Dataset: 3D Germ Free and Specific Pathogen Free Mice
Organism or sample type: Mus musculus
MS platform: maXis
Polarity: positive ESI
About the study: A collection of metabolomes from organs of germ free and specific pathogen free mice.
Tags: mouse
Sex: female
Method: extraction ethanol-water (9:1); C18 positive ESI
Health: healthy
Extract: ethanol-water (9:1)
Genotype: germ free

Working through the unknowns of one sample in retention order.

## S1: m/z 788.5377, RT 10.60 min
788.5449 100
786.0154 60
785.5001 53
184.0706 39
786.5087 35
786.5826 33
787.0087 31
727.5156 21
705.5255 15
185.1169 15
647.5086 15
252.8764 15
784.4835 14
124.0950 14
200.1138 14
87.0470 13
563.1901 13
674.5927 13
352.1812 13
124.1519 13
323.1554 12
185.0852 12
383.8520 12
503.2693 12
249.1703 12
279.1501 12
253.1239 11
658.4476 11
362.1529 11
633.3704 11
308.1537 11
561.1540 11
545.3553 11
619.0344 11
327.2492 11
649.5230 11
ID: Best ion formula, uncertain: C42H79NO10P+. A better scan would help confirm this.

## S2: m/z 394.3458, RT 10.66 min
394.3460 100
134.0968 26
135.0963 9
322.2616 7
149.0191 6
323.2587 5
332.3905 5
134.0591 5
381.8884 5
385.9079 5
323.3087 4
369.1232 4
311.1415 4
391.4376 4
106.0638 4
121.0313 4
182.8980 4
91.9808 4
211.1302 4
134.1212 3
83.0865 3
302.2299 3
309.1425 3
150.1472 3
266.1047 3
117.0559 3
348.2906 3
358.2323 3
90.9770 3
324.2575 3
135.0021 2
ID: The ion is C28H44N+. A better scan would help confirm this.

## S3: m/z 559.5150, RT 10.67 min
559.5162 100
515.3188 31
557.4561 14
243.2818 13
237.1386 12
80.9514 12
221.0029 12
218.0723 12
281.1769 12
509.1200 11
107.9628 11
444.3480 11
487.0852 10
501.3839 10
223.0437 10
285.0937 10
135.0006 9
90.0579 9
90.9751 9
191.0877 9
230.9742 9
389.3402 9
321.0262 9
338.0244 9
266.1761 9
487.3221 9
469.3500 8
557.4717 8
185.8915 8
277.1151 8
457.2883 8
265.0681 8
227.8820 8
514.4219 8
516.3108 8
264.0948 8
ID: Best ion formula, uncertain: C34H68N2NaO2+. Another ion of the same compound would help confirm this.

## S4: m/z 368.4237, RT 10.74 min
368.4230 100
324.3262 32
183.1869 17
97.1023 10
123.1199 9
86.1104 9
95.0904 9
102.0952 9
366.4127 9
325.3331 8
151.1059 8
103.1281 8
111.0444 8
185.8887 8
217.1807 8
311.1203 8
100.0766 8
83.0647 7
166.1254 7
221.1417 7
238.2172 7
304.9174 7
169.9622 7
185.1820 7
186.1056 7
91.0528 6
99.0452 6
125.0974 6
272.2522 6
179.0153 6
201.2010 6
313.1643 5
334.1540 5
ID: Best ion formula, uncertain: C25H54N+. A better scan would help confirm this.

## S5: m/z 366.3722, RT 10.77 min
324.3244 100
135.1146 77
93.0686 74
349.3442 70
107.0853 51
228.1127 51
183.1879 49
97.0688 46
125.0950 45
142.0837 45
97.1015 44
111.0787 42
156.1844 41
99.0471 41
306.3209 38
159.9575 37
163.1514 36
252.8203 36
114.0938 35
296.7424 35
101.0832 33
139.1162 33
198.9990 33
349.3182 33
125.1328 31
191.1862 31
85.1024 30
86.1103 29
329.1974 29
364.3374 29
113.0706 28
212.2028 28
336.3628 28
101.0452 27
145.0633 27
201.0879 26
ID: Best ion formula, uncertain: C24H48NO+. Much of the strong signal is not assigned to this ion.

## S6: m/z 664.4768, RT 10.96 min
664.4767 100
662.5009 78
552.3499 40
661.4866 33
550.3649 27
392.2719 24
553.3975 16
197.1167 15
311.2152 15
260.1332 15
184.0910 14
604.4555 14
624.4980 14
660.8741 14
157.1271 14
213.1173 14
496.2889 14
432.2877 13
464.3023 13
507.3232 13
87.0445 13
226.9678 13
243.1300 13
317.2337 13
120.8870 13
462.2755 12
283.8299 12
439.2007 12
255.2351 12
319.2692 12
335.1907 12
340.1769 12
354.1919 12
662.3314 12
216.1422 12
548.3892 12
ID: Losses from the precursor: C2H4O2 to 604.4555. Small ions: 87.0445 C4H7O2+.

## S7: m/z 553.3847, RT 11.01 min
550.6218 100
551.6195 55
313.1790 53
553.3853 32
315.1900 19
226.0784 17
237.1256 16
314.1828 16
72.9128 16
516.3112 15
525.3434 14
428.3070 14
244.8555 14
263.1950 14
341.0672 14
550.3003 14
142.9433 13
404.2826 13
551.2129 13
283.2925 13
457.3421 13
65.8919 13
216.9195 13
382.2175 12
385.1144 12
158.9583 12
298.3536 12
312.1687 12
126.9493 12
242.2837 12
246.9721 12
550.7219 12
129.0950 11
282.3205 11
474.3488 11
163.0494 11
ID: Best ion formula, uncertain: C33H54NaO5+. A better scan would help confirm this. Much of the strong signal is not assigned to this ion.

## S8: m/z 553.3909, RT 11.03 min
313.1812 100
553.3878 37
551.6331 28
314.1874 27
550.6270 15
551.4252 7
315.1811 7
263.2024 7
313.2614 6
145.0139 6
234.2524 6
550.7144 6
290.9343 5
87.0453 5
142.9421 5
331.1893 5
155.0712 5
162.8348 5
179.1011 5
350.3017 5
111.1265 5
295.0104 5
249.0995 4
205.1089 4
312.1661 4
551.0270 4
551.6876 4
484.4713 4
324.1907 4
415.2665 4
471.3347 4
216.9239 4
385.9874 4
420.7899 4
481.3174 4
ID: Best ion formula, uncertain: C30H58NaO5S+. A better scan would help confirm this.
Annotated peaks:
- m/z 145.0139 C5H5O5+
- m/z 155.0712 C8H11O3+
- m/z 263.2024 C14H31O2S+
- m/z 313.1812 C15H30NaO3S+
- m/z 331.1893 C15H32NaO4S+
- m/z 553.3878 C30H58NaO5S+ precursor
Ranked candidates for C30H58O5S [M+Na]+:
- Didodecyl 3,3'-sulphinylbispropionate, CCCCCCCCCCCCOC(=O)CC[S+]([O-])CCC(=O)OCCCCCCCCCCCC 20%
- other 80%

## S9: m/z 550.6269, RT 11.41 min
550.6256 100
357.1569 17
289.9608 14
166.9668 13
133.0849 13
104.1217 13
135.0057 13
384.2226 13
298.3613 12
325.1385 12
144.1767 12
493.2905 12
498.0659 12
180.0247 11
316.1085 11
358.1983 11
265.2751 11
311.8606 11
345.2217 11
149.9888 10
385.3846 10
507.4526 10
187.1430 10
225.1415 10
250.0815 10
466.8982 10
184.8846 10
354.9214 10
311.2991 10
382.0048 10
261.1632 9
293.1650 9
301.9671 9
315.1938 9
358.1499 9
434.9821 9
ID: Best ion formula, uncertain: C38H80N+. Much of the strong signal is not assigned to this ion.

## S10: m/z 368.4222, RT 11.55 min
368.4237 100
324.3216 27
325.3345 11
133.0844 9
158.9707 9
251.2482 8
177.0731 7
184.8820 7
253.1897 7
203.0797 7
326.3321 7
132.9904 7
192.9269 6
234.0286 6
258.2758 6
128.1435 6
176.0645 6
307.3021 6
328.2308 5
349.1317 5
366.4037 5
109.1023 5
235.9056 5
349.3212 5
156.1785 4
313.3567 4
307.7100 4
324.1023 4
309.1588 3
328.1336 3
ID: Best ion formula, uncertain: C25H54N+. A better scan would help confirm this.

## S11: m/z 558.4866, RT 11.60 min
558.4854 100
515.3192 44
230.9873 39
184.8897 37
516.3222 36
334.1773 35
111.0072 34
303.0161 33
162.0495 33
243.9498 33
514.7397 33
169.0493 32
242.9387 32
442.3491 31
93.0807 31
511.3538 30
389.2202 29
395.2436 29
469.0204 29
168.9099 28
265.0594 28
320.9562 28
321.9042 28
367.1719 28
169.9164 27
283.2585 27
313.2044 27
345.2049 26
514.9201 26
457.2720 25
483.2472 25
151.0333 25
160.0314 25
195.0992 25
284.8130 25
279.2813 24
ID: Best ion formula, uncertain: C34H65NNaO3+. Another ion of the same compound would help confirm this. Much of the strong signal is not assigned to this ion.

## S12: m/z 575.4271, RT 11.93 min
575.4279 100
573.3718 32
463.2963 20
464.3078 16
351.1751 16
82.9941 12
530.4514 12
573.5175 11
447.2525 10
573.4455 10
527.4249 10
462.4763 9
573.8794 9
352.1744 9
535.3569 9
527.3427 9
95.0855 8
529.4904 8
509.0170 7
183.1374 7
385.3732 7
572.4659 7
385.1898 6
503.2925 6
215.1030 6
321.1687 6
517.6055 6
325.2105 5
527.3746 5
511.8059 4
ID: Losses from the precursor: CH4S to 527.4249. Small ions: 95.0855 C7H11+.

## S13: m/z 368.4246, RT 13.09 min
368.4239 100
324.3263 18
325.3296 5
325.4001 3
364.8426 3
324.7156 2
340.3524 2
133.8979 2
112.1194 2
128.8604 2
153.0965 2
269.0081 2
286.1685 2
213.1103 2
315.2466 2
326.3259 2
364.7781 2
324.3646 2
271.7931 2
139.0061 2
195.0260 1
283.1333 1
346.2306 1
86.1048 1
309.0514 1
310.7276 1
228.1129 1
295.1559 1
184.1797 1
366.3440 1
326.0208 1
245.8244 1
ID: Best ion formula, uncertain: C25H54N+.

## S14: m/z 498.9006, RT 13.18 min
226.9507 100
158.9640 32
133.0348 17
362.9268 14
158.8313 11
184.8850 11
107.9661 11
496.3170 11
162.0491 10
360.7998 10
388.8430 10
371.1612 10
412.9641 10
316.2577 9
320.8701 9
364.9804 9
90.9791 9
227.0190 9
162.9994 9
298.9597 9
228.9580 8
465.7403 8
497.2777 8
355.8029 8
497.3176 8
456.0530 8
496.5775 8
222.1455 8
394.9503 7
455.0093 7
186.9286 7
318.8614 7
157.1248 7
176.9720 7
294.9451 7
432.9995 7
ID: Likely inorganic or metal-containing ion.

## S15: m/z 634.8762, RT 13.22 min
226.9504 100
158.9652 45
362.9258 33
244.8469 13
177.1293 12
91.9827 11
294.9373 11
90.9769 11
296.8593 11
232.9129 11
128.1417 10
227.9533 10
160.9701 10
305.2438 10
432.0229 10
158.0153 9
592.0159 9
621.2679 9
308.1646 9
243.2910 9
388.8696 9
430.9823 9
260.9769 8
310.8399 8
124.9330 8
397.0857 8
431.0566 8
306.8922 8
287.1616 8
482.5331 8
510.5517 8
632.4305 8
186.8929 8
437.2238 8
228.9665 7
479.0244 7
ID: Likely inorganic or metal-containing ion. A better scan would help confirm this.

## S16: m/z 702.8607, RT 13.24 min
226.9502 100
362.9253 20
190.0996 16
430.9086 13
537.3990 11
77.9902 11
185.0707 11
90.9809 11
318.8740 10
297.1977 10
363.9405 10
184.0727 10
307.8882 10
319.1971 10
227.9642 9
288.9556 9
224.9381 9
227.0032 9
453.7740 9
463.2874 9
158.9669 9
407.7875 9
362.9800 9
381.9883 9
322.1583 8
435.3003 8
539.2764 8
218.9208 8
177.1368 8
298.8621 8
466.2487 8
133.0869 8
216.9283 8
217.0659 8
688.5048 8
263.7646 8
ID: Likely salt cluster ion: C7H14O21P2Na9+. A better scan would help confirm this.
